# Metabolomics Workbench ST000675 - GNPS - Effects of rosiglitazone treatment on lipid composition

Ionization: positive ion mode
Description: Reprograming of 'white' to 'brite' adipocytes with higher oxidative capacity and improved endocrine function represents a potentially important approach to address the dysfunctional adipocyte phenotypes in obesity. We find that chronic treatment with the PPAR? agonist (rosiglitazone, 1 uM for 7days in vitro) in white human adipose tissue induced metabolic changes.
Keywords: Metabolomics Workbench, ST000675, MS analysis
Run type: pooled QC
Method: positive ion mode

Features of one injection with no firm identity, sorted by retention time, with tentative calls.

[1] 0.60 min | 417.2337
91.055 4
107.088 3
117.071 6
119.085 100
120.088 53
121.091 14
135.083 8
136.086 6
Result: Small ions: 119.085 C9H11+, 117.071 C9H9+.

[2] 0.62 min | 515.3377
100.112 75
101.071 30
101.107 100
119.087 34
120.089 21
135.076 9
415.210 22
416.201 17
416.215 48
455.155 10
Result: Small ions: 119.087 C9H11+, 101.107 C5H13N2+, 101.071 C4H9N2O+, 100.112 C6H14N+.

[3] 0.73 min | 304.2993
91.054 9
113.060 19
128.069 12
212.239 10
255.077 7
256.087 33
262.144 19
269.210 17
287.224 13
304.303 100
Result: Tentative composition C21H38N+.

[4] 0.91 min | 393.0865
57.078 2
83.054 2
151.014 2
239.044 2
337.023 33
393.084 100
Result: Neutral losses: C4H8 to 337.023. Formula candidates: C16H17N4O6S+, score 0.11.

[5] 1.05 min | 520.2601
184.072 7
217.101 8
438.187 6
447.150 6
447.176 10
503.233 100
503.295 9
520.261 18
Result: Neutral losses: NH3 to 503.233. Formula candidates: C33H34N3O3+, score 0.69. The first would be C33H33N3O3 as [M+H]+. If C33H34N3O3+: fragments: 503.233 C33H31N2O3+, 438.187 C32H24NO+, 217.101 C17H13+, 184.072 C7H10N3O3+.

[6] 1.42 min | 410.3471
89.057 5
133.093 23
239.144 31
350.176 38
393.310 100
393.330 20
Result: Tentative composition C21H48NO6+. This scan alone may not settle the call.

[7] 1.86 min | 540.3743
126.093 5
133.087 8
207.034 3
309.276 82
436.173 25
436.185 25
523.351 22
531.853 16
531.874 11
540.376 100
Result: Neutral losses: NH3 to 523.351. Small ions: 133.087 C6H13O3+.

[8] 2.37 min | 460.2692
119.085 26 C9H11+
135.078 14
281.138 7 C15H21O5+
415.210 60 C24H31O6+ (loss of C2H7N)
443.312 9
460.270 100 C26H38NO6+ (precursor)
Result: Tentative composition C26H38NO6+.
